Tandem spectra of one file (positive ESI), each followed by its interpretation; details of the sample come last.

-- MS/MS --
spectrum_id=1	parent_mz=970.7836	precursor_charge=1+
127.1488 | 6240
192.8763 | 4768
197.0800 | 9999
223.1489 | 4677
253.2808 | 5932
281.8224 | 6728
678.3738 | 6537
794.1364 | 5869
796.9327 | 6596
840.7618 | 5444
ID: Best ion formula, uncertain: C63H104NO6+. Observed at 22.7 min. Energy setting: 25.

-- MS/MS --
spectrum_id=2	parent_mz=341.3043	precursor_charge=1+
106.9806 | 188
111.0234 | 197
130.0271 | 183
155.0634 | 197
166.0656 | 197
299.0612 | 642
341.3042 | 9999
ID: Best ion formula, uncertain: C21H41O3+. May be an in-source fragment. Observed at 21.8 min. Energy setting: 25.

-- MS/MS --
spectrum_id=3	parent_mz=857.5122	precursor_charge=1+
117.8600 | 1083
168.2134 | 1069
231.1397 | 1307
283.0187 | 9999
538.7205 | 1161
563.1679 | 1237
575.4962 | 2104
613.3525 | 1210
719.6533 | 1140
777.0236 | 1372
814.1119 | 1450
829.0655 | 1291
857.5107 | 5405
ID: The ion is C43H79NaO13P+. This scan alone may not settle the call. Observed at 16.6 min. Energy setting: 25.

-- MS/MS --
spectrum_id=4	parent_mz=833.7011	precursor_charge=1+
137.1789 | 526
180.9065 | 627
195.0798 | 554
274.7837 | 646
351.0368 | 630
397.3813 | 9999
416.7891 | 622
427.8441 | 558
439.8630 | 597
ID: Tentatively Sitoindoside I, CCCCCCCCCCCCCCCC(=O)OCC1OC(OC2CCC3(C)C(=CCC4C3CCC3(C)C(C(C)CCC(CC)C(C)C)CCC43)C2)C(O)C(O)C1O or a related isomer (C51H90O7, [M+NH4]+). The selected precursor is its M+1 isotope peak. Observed at 23.5 min. Energy setting: 25.

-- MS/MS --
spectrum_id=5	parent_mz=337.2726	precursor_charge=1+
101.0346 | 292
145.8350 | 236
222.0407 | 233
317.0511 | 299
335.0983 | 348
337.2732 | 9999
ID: Best ion formula, uncertain: C21H37O3+. May be an in-source fragment. Observed at 21.7 min. Energy setting: 25.

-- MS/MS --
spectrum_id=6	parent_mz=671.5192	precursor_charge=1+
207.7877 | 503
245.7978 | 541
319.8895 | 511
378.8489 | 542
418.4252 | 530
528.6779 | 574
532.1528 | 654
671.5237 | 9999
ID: Likely inorganic or metal-containing ion. Observed at 21.3 min. Energy setting: 25.

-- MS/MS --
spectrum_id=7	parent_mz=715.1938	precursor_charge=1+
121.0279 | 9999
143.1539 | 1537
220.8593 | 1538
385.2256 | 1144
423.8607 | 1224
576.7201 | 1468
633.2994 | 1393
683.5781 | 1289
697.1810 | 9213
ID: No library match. Formula: undetermined. Losses from the precursor: H2O to 697.1810. Observed at 18.4 min. Energy setting: 25.

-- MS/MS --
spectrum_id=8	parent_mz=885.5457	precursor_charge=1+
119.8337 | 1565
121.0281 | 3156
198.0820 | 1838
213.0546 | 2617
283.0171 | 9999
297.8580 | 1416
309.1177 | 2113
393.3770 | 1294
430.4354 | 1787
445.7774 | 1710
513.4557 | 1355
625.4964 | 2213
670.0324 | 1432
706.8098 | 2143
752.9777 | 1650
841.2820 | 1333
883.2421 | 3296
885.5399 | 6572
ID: Best ion formula, uncertain: C45H83NaO13P+. This scan alone may not settle the call. Observed at 18.0 min. Energy setting: 25.

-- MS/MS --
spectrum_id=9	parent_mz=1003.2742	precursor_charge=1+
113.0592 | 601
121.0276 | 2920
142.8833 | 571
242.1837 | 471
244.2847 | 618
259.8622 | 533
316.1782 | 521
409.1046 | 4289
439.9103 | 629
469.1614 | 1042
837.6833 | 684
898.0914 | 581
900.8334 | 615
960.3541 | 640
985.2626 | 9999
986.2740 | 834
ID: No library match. Formula: undetermined. Losses from the precursor: H2O to 985.2626. Observed at 29.5 min. Energy setting: 25.

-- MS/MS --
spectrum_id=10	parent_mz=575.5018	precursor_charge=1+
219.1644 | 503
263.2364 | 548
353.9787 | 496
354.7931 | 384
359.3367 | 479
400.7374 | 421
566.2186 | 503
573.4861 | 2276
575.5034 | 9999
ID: Best ion formula, uncertain: C37H67O4+. Observed at 16.6 min. Energy setting: 25.

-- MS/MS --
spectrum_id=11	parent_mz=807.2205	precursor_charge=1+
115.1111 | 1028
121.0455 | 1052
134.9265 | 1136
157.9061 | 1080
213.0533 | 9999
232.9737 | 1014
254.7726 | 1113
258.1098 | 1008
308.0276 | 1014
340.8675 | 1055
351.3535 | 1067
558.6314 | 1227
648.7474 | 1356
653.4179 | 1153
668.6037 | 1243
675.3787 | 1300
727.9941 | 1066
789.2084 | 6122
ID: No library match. Formula: undetermined. Losses from the precursor: H2O to 789.2084. Observed at 23.2 min. Energy setting: 25.

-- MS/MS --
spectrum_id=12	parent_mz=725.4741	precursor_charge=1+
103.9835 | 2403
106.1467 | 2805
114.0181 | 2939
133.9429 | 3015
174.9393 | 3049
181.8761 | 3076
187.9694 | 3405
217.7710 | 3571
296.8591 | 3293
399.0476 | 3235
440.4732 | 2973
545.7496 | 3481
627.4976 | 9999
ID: Best ion formula, uncertain: C40H70O9P+. Some main peaks are unassigned, so the spectrum may be mixed. Observed at 16.4 min. Energy setting: 25.

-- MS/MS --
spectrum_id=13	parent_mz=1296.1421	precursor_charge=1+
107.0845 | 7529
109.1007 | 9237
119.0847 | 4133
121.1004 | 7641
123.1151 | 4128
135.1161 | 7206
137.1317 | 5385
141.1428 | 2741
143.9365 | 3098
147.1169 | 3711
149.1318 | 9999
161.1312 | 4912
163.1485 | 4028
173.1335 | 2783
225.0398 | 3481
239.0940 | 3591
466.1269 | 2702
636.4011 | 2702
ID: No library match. Formula: undetermined. Observed at 28.8 min. Energy setting: 25.

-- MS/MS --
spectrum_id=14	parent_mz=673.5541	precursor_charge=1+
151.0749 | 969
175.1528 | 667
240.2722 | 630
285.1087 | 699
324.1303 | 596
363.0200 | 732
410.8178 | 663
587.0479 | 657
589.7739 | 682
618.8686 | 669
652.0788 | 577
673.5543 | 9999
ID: Best ion formula, uncertain: C46H73O3+. This ion alone may not settle the call. Observed at 24.8 min. Energy setting: 25.

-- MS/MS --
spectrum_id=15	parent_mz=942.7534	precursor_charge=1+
121.0985 | 1117
133.9168 | 928
189.9466 | 924
197.0801 | 9999 <C10H13O4+>
209.8272 | 997
253.1652 | 1172 <C14H23NO3+•>
698.2889 | 1348
932.1617 | 1105
ID: Best ion formula, uncertain: C61H100NO6+. Observed at 22.6 min. Energy setting: 25.

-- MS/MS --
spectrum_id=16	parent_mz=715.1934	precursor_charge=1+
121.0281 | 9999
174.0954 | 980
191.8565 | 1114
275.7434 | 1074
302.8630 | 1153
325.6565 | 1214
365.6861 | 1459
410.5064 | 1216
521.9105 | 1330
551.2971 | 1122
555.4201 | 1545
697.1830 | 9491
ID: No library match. Candidate ion formulas, none certain: C45H31O9+ 0.23. Observed at 20.9 min. Energy setting: 25.

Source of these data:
Source: Hevea pauciflora
Acquired on: Thermo LTQ XL
Method: positive mode, reversed phase C18
Material: latex
Sample: chromatography: Reversed phase; CERI L-column3 C18 Metal-Free column (100 x 2mm, 2µm); sample source: Latex; species: H. pauciflora
Data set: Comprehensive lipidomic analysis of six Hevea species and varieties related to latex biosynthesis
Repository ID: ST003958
